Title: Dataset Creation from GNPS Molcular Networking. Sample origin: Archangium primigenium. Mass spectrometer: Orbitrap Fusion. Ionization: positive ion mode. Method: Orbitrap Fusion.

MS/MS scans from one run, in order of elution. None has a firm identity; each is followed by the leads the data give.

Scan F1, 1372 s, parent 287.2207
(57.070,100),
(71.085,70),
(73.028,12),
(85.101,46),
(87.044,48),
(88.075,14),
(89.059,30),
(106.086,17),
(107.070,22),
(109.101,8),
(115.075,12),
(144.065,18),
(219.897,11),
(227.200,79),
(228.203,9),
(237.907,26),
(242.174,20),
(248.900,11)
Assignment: Ion C16H31O4+, likely [M+H]+ of C16H30O4; structure open. (p = 0.87).
Annotated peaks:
  227.200 = C14H27O2+ (C2H4O2 lost)
  115.075 = C6H11O2+ (C10H20O2 lost)
  109.101 = C8H13+ (C8H18O4 lost)
  107.070 = C4H11O3+ (C12H20O lost)
  87.044 = C4H7O2+
  85.101 = C6H13+
  73.028 = C3H5O2+
  71.085 = C5H11+
  57.070 = C4H9+

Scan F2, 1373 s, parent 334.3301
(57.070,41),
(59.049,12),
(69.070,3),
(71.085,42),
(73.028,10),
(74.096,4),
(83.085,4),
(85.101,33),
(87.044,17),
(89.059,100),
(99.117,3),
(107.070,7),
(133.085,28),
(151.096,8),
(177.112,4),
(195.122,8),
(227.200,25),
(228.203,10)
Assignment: Ion C19H44NO3+, likely [M+NH4]+ of C19H40O3; structure open. (p = 0.80).
Possible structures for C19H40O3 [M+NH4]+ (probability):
  2-(2-pentadecoxyethoxy)ethanol, CCCCCCCCCCCCCCCOCCOCCO, p=0.46
  not listed, p=0.54
Annotated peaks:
  107.070 = C4H11O3+
  87.044 = C4H7O2+
  85.101 = C6H13+
  83.085 = C6H11+
  73.028 = C3H5O2+
  71.085 = C5H11+
  59.049 = C3H7O+
  57.070 = C4H9+

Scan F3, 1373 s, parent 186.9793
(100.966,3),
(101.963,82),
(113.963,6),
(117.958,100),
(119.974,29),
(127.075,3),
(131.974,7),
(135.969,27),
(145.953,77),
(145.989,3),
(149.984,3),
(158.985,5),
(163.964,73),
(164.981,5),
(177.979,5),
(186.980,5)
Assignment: Reads as inorganic or metal-containing ion. (p = 0.80)

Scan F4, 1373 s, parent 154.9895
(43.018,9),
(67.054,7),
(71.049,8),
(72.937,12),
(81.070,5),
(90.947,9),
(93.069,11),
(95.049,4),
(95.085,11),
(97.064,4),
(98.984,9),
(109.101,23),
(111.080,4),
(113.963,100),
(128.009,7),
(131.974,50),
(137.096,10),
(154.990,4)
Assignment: Probably not a sample metabolite as such: iron adduct ion, FeC4H7N2O+. (p = 0.92)

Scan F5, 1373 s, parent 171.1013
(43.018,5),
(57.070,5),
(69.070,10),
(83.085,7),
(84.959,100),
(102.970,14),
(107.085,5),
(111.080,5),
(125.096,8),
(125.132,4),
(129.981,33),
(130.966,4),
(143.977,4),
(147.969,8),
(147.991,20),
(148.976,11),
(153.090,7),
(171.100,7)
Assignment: Tentative composition C9H15O3+. Another ion of the same compound would help confirm this. Some main peaks are unassigned, so the spectrum may be mixed.

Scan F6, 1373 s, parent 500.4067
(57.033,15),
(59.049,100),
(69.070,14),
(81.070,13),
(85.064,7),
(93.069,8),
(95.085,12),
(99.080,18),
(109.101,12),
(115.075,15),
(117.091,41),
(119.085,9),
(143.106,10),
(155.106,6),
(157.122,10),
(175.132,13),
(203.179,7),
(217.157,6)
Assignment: Ion C32H54NO3+, likely [M+NH4]+ of C32H50O3; structure open. This scan alone may not settle the call. (p = 0.75).
Annotated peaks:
  203.179 = C15H23+
  175.132 = C9H19O3+
  157.122 = C9H17O2+
  155.106 = C9H15O2+
  143.106 = C8H15O2+
  119.085 = C9H11+
  117.091 = C6H13O2+
  115.075 = C6H11O2+
  109.101 = C8H13+
  99.080 = C6H11O+
  95.085 = C7H11+
  93.069 = C7H9+
  85.064 = C5H9O+
  81.070 = C6H9+
  69.070 = C5H9+
  59.049 = C3H7O+
  57.033 = C3H5O+

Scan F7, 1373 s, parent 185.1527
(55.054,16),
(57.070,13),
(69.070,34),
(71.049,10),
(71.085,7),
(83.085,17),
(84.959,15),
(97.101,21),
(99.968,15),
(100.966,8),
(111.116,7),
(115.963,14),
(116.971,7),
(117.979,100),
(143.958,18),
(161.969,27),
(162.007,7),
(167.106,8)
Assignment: Ion C11H21O2+, likely [M+H]+ of C11H20O2; structure open. Some main peaks are unassigned, so the spectrum may be mixed.

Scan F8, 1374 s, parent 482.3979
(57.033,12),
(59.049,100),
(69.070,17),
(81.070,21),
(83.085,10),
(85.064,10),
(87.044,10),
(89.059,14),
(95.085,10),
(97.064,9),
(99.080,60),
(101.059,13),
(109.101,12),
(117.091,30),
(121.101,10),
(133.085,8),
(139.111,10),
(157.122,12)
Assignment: Tentative composition C32H52NO2+. Another ion of the same compound would help confirm this. (p = 0.75).
Annotated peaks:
  157.122 = C9H17O2+
  139.111 = C9H15O+
  121.101 = C9H13+
  117.091 = C6H13O2+
  109.101 = C8H13+
  101.059 = C5H9O2+
  99.080 = C6H11O+
  97.064 = C6H9O+
  95.085 = C7H11+
  87.044 = C4H7O2+
  85.064 = C5H9O+
  83.085 = C6H11+
  81.070 = C6H9+
  69.070 = C5H9+
  59.049 = C3H7O+
  57.033 = C3H5O+

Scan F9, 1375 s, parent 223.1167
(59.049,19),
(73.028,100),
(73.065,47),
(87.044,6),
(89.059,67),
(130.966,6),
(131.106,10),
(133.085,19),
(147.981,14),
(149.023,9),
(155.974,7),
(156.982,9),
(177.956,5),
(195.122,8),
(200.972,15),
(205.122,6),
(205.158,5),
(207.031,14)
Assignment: Tentatively 2-[2-[2-(2-hydroxyethoxy)ethoxy]ethoxy]ethyl formate, O=COCCOCCOCCOCCO (C9H18O6, [M+H]+). (p = 0.50).
Possible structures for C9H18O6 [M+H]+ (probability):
  2-[2-[2-(2-hydroxyethoxy)ethoxy]ethoxy]ethyl formate, O=COCCOCCOCCOCCO, p=0.50
  not listed, p=0.50
Annotated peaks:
  195.122 = C8H19O5+ (CO lost)
  133.085 = C6H13O3+ (C3H6O3 lost)
  131.106 = C7H15O2+ (C2H4O4 lost)
  89.059 = C4H9O2+ (C5H10O4 lost)
  87.044 = C4H7O2+ (C5H12O4 lost)
  73.065 = C4H9O+ (C5H10O5 lost)
  73.028 = C3H5O2+ (C6H14O4 lost)
  59.049 = C3H7O+ (C6H12O5 lost)

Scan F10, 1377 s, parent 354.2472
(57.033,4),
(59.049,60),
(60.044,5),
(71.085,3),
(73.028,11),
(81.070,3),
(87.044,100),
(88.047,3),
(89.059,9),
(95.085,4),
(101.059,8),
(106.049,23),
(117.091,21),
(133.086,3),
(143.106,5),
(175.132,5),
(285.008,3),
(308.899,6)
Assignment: Tentative composition C16H36NO7+. (p = 0.83).
Annotated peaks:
  175.132 = C9H19O3+ (C7H17NO4 lost)
  143.106 = C8H15O2+
  117.091 = C6H13O2+
  101.059 = C5H9O2+
  89.059 = C4H9O2+
  87.044 = C4H7O2+
  73.028 = C3H5O2+
  59.049 = C3H7O+

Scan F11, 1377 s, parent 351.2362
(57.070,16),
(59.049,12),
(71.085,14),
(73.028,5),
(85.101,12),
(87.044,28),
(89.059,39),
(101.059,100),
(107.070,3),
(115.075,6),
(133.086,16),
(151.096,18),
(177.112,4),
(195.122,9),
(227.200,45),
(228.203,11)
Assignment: Ion C17H35O7+, likely [M+H]+ of C17H34O7; structure open. (p = 0.89).
Annotated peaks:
  227.200 = C14H27O2+ (C3H8O5 lost)
  195.122 = C8H19O5+ (C9H16O2 lost)
  177.112 = C8H17O4+ (C9H18O3 lost)
  151.096 = C6H15O4+
  133.086 = C6H13O3+
  115.075 = C6H11O2+
  101.059 = C5H9O2+
  89.059 = C4H9O2+
  87.044 = C4H7O2+
  85.101 = C6H13+
  73.028 = C3H5O2+
  71.085 = C5H11+
  59.049 = C3H7O+
  57.070 = C4H9+

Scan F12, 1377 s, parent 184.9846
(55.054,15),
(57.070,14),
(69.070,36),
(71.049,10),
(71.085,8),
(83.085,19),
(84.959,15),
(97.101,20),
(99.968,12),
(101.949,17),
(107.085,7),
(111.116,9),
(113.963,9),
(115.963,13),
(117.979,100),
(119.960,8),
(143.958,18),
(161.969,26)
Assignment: Reads as inorganic or metal-containing ion. This scan alone may not settle the call. (p = 0.78)

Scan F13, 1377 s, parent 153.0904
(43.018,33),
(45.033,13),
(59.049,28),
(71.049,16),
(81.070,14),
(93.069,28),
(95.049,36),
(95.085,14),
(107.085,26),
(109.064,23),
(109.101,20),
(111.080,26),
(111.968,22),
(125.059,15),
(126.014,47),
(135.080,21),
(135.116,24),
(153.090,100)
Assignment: Ion C9H13O2+, likely [M+H]+ of C9H12O2; structure open. (p = 0.94).
Annotated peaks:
  153.090 = precursor
  135.080 = C9H11O+ (H2O lost)
  125.059 = C7H9O2+ (C2H4 lost)
  111.080 = C7H11O+ (C2H2O lost)
  109.101 = C8H13+ (CO2 lost)
  109.064 = C7H9O+ (C2H4O lost)
  107.085 = C8H11+ (CH2O2 lost)
  95.085 = C7H11+ (C2H2O2 lost)
  95.049 = C6H7O+ (C3H6O lost)
  93.069 = C7H9+ (C2H4O2 lost)
  81.070 = C6H9+ (C3H4O2 lost)
  71.049 = C4H7O+ (C5H6O lost)
  59.049 = C3H7O+ (C6H6O lost)
  45.033 = C2H5O+ (C7H8O lost)
  43.018 = C2H3O+ (C7H10O lost)

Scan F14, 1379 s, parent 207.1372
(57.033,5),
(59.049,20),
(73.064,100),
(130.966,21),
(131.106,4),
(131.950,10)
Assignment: Tentative composition C13H19O2+. (p = 0.84).
Annotated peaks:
  73.064 = C4H9O+ (C9H10O lost)
  59.049 = C3H7O+ (C10H12O lost)
  57.033 = C3H5O+ (C10H14O lost)

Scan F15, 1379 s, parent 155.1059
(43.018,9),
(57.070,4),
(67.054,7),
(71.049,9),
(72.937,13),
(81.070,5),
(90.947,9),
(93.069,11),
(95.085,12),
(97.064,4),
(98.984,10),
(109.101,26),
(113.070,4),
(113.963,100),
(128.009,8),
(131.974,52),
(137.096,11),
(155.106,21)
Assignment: Ion C9H15O2+, likely [M+H]+ of C9H14O2; structure open. Some main peaks are unassigned, so the spectrum may be mixed.
